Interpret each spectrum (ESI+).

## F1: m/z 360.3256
strong (>30%): 360.325 [C24H42NO+ (precursor)] 94.065 [C6H8N+]
medium (5-30%): 212.118 57.071 [C4H9+]
weak (<5%): 95.086 [C7H11+] 95.069 89.060 81.070 [C6H9+] 109.101 [C8H13+] 71.086 [C5H11+] 85.101 219.174 67.055 121.101 107.086 129.018 105.070 123.117 93.070 135.117 69.070 167.994
Annotation: C24H42NO+; most likely C24H41NO as [M+H]+. No structure assigned. (p = 0.85). RT = 64.7 min.
Possible structures for C24H41NO [M+H]+ (probability): N-phenyloctadecanamide, CCCCCCCCCCCCCCCCCC(=O)Nc1ccccc1, p=17%; not listed, p=83%

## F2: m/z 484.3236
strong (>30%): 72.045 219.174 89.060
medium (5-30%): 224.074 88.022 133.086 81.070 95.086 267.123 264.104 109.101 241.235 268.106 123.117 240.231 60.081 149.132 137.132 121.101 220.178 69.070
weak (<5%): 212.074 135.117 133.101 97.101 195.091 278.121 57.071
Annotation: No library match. No formula scored well. Low-mass fragments fit 149.132 C11H17+, 137.132 C10H17+, 133.086 C6H13O3+, 123.117 C9H15+, 121.101 C9H13+, 109.101 C8H13+, 95.086 C7H11+, 89.060 C4H9O2+, 81.070 C6H9+, 72.045 C3H6NO+, 69.070 C5H9+. RT = 64.7 min

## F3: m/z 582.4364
strong (>30%): 81.070 [C6H9+] 83.050 [C5H7O+] 123.117 [C9H15+] 198.149 [C11H20NO2+] 219.174 [C15H23O+] 95.086 [C7H11+] 98.060 [C5H8NO+] 89.060
medium (5-30%): 109.101 [C8H13+] 116.071 [C5H10NO2+] 57.071 [C4H9+] 107.086 [C8H11+] 464.409 138.127 [C9H16N+] 180.138 [C11H18NO+] 121.101 [C9H13+] 133.086 71.086 [C5H11+] 298.164 100.076 [C5H10NO+] 119.085 [C9H11+] 105.070 [C8H9+] 69.070 [C5H9+] 145.101 [C11H13+] 366.218 97.101 [C7H13+] 83.086 [C6H11+] 365.341 [C24H45O2+]
Annotation: Best ion formula, uncertain: C33H60NO7+. (p = 0.68). RT = 64.8 min

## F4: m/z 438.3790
strong (>30%): 89.060 133.086 81.070 [C6H9+] 95.086 [C7H11+]
medium (5-30%): 109.101 [C8H13+] 57.071 [C4H9+] 69.070 [C5H9+] 97.101 [C7H13+] 123.117 [C9H15+] 83.086 [C6H11+] 239.148 [C10H23O6+] 121.101 [C9H13+] 164.107 [C10H14NO+] 71.086 [C5H11+] 67.055 [C5H7+] 135.117 [C10H15+] 93.070 [C7H9+] 107.086 [C8H11+] 422.341 85.102 [C6H13+] 111.117 [C8H15+] 177.112 219.174 [C15H23O+] 149.132 [C11H17+] 137.133 [C10H17+] 179.106 [C11H15O2+] 55.055 [C4H7+] 90.063
Annotation: Best ion formula, uncertain: C23H52NO6+. A better scan would help confirm this. (p = 0.69). RT = 64.8 min

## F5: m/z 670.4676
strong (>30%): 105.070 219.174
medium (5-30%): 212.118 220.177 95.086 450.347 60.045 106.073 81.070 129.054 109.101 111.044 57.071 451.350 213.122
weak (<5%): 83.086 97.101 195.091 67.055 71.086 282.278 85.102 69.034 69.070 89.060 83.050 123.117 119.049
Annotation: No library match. No formula scored well. Low-mass fragments fit 129.054 C6H9O3+, 111.044 C6H7O2+, 109.101 C8H13+, 105.070 C8H9+, 95.086 C7H11+, 81.070 C6H9+. RT = 64.8 min

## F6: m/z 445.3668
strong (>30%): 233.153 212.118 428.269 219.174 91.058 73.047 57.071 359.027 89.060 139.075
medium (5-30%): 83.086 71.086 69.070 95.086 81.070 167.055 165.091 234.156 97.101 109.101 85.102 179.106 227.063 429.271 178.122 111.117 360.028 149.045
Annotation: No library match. No formula scored well. Low-mass fragments fit 149.045 C5H9O5+, 111.117 C8H15+, 109.101 C8H13+, 97.101 C7H13+, 95.086 C7H11+, 89.060 C4H9O2+, 85.102 C6H13+, 83.086 C6H11+, 81.070 C6H9+, 71.086 C5H11+, 69.070 C5H9+. RT = 64.8 min

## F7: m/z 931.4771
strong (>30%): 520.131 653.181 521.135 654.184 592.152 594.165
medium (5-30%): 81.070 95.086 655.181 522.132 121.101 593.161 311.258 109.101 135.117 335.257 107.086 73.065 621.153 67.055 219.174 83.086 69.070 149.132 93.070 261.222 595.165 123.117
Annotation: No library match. No formula scored well. Low-mass fragments fit 149.132 C11H17+, 135.117 C10H15+, 123.117 C9H15+, 121.101 C9H13+, 109.101 C8H13+, 107.086 C8H11+, 95.086 C7H11+, 93.070 C7H9+, 81.070 C6H9+, 73.065 C4H9O+, 69.070 C5H9+, 67.055 C5H7+. RT = 64.8 min

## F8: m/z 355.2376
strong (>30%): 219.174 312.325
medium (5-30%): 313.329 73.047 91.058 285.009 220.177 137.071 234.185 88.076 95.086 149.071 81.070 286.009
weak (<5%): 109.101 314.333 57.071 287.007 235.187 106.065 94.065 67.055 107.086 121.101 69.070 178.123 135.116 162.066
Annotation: [M+H]+ of C22H30N2O2; a weak lead is 1-[(3,5-ditert-butyl-4-hydroxyphenyl)methyl]-3-phenylurea, CC(C)(C)c1cc(CNC(=O)Nc2ccccc2)cc(C(C)(C)C)c1O or something close to it. Some main peaks are unassigned, so the spectrum may be mixed. RT = 64.8 min

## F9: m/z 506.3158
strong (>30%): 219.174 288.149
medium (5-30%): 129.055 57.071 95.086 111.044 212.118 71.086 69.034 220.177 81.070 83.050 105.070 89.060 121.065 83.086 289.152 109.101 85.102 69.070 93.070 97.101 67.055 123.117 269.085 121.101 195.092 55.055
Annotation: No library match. No formula scored well. Low-mass fragments fit 129.055 C6H9O3+, 123.117 C9H15+, 121.101 C9H13+, 121.065 C8H9O+, 111.044 C6H7O2+, 109.101 C8H13+, 105.070 C8H9+, 97.101 C7H13+, 95.086 C7H11+, 93.070 C7H9+, 89.060 C4H9O2+, 85.102 C6H13+, 83.086 C6H11+, 83.050 C5H7O+, 81.070 C6H9+, 71.086 C5H11+, 69.070 C5H9+, 69.034 C4H5O+. RT = 64.8 min

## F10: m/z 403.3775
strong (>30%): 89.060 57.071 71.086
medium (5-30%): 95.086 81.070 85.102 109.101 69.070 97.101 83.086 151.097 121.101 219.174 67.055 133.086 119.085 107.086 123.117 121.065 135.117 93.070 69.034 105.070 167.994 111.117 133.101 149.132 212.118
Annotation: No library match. No formula scored well. Low-mass fragments fit 151.097 C6H15O4+, 149.132 C11H17+, 135.117 C10H15+, 133.086 C6H13O3+, 123.117 C9H15+, 121.101 C9H13+, 121.065 C8H9O+, 119.085 C9H11+, 111.117 C8H15+, 109.101 C8H13+, 107.086 C8H11+, 105.070 C8H9+, 97.101 C7H13+, 95.086 C7H11+, 93.070 C7H9+, 89.060 C4H9O2+, 85.102 C6H13+, 83.086 C6H11+, 81.070 C6H9+, 71.086 C5H11+, 69.070 C5H9+, 69.034 C4H5O+, 67.055 C5H7+. RT = 64.8 min

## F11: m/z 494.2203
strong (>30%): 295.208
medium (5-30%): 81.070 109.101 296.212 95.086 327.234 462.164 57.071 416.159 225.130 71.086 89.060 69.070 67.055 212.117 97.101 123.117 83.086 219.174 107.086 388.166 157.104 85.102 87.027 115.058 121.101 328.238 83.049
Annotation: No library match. No formula scored well. Low-mass fragments fit 123.117 C9H15+, 121.101 C9H13+, 109.101 C8H13+, 107.086 C8H11+, 97.101 C7H13+, 95.086 C7H11+, 89.060 C4H9O2+, 85.102 C6H13+, 83.086 C6H11+, 83.049 C5H7O+, 81.070 C6H9+, 71.086 C5H11+, 69.070 C5H9+, 67.055 C5H7+. RT = 64.8 min

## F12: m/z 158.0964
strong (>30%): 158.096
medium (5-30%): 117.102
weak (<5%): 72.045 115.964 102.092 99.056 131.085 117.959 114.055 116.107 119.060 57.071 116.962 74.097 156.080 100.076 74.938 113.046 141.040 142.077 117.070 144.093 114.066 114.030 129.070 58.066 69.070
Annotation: Best ion formula, uncertain: C11H12N+. The call may need more than this one scan. RT = 64.8 min

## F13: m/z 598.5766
strong (>30%): 360.346 356.315 [C21H42NO3+] 74.061 [C3H8NO+] 89.060 95.086 [C7H11+] 133.086 219.174 [C15H23O+]
medium (5-30%): 580.566 [C37H74NO3+] 361.350 81.070 [C6H9+] 109.101 [C8H13+] 357.318 100.076 [C5H10NO+] 57.071 [C4H9+] 71.086 [C5H11+] 283.263 [C18H35O2+] 191.106 121.101 [C9H13+] 123.117 [C9H15+] 118.086 [C5H12NO2+] 93.070 [C7H9+] 342.336 [C21H44NO2+] 105.070 [C8H9+] 83.086 [C6H11+] 151.075 [C9H11O2+] 119.085 [C9H11+] 135.117 [C10H15+] 67.055 [C5H7+]
Annotation: C37H76NO4+; most likely C37H75NO4 as [M+H]+. No structure assigned. Likely class: Fatty Acyls. (p = 0.99). RT = 64.8 min.
Possible structures for C37H75NO4 [M+H]+ (probability): CCCCCCCCCCCCCCCCOCC(O)CN(CCO)C(=O)CCCCCCCCCCCCCCC, p=50%; not listed, p=50%

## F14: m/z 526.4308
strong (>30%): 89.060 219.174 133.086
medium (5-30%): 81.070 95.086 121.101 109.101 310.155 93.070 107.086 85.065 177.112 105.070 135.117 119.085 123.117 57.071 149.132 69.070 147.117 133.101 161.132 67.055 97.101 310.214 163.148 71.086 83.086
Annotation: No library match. No formula scored well. Low-mass fragments fit 163.148 C12H19+, 161.132 C12H17+, 149.132 C11H17+, 147.117 C11H15+, 135.117 C10H15+, 133.086 C6H13O3+, 123.117 C9H15+, 121.101 C9H13+, 119.085 C9H11+, 109.101 C8H13+, 107.086 C8H11+, 105.070 C8H9+, 97.101 C7H13+, 95.086 C7H11+, 93.070 C7H9+, 89.060 C4H9O2+, 85.065 C5H9O+, 83.086 C6H11+, 81.070 C6H9+, 71.086 C5H11+, 69.070 C5H9+. RT = 64.8 min

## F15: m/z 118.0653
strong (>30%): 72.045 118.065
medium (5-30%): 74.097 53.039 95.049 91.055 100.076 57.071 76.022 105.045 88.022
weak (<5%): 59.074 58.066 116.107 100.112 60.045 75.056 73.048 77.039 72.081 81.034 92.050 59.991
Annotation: The ion is C8H8N+. RT = 64.9 min

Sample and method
Source: Nelumbo nucifera
Acquired on: Q Exactive
Study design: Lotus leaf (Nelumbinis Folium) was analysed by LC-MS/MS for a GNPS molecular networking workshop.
Sample: material: leaf; method: Q Exactive
Study: Workshop molecular network
MassIVE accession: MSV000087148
